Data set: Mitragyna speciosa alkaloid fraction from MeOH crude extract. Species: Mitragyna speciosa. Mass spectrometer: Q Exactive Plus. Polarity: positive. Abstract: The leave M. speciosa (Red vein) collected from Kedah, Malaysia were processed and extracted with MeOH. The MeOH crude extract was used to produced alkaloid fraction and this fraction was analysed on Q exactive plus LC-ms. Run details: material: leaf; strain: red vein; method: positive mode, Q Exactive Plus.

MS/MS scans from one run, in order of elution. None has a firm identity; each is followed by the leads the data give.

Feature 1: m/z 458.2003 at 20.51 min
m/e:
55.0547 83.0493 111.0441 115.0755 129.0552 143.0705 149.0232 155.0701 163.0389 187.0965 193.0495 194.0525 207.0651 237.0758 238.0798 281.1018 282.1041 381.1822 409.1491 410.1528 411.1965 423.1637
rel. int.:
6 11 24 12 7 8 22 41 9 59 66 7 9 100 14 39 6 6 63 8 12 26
Neutral losses: H2O + NH3 to 423.1637. C21H32NO10+; most likely C21H28O10 as [M+NH4]+. No structure assigned.

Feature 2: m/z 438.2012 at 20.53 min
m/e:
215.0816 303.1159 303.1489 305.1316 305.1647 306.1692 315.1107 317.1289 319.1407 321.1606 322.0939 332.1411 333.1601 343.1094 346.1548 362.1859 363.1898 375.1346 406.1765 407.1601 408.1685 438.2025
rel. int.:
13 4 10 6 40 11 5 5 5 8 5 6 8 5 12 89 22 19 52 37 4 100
Neutral losses: CH5N to 407.1601, CH4O to 406.1765. Ranked ion formulas (unconfirmed): C24H28N3O5+, score 0.17. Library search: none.

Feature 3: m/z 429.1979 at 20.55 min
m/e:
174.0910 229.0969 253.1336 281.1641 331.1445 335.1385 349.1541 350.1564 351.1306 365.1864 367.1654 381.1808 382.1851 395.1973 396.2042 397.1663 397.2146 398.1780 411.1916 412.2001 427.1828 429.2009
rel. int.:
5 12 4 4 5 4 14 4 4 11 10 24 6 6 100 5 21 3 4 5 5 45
Probably not a sample metabolite as such: calcium adduct ion, CaC18H35N3O4S+.

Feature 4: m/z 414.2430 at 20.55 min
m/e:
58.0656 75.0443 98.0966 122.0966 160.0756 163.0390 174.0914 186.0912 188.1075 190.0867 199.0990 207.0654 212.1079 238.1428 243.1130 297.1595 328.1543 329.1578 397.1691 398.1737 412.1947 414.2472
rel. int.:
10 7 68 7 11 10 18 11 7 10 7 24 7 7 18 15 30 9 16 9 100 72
Small ions: 122.0966 C8H12N+, 98.0966 C6H12N+, 75.0443 C3H7O2+, 58.0656 C3H8N+. Formula: undetermined. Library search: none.

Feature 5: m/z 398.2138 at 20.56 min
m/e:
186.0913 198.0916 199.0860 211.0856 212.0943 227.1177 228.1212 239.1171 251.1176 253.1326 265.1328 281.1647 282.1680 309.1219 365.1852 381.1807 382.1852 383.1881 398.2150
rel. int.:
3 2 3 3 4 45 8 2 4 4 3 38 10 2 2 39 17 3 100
Tentative composition C23H29N2O4+. What was isolated is the M+1 isotope of that ion.

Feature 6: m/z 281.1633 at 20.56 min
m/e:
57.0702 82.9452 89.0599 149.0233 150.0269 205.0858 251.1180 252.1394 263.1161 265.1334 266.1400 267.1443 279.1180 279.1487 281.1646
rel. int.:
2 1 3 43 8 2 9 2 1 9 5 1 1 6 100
The ion is C18H21N2O+. Possibly formed in the source.

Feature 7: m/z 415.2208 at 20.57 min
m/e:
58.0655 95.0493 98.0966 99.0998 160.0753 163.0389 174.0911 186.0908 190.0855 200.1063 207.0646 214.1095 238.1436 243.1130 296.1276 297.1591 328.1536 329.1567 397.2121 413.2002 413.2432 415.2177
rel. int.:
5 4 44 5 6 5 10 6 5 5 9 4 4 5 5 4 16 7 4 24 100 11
Tentative composition C23H31N2O5+. A better scan would help confirm this.

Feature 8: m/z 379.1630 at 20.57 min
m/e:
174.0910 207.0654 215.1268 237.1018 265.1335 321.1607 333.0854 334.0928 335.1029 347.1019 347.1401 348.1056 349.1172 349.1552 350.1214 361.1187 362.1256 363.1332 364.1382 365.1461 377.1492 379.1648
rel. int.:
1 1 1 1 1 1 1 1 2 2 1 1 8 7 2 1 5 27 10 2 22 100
Tentative composition C22H23N2O4+. Possibly formed in the source.

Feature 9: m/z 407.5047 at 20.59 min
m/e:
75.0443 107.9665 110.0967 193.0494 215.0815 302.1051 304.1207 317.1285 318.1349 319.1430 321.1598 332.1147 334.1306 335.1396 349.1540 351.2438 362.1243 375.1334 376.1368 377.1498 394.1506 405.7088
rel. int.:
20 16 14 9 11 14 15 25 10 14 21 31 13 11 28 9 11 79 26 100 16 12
Small ions: 110.0967 C7H12N+, 75.0443 C3H7O2+. Formula: undetermined. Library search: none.

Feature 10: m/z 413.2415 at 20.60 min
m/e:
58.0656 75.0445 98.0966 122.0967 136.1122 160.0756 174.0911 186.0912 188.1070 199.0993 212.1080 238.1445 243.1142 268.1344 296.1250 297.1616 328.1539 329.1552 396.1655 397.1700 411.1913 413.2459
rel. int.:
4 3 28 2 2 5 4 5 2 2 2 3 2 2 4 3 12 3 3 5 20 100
Small ions: 136.1122 C9H14N+, 122.0967 C8H12N+, 98.0966 C6H12N+, 75.0445 C3H7O2+, 58.0656 C3H8N+. Formula: undetermined. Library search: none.

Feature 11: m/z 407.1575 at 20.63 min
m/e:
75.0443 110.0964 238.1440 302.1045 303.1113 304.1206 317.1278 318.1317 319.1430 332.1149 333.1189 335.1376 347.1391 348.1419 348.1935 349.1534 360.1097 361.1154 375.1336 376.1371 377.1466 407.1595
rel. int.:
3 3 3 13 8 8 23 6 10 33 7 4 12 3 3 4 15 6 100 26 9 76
Formula: undetermined. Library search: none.

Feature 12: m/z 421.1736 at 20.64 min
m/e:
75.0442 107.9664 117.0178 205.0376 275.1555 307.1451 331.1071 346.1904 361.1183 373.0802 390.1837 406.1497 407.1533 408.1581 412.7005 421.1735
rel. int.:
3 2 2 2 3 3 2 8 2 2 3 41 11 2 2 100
Tentative composition C22H26N2NaO5+.

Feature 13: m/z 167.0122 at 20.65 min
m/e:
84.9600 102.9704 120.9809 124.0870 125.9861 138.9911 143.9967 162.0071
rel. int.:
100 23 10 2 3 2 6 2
Likely inorganic or metal-containing ion.

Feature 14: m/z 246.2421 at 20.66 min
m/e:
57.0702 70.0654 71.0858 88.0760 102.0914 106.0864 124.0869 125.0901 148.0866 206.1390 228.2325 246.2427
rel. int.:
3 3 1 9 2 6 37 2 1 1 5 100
Neutral losses: H2O to 228.2325. The ion is C14H32NO2+.

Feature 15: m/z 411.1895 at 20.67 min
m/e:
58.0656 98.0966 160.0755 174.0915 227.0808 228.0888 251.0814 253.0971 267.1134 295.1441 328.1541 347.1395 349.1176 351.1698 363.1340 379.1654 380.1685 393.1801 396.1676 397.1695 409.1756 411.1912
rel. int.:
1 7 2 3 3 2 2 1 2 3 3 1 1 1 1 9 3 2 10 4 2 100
Neutral losses: H2O to 393.1801, C2H4O2 to 351.1698. Small ions: 98.0966 C6H12N+, 58.0656 C3H8N+. Ranked ion formulas (unconfirmed): C23H27N2O5+, score 0.19. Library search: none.
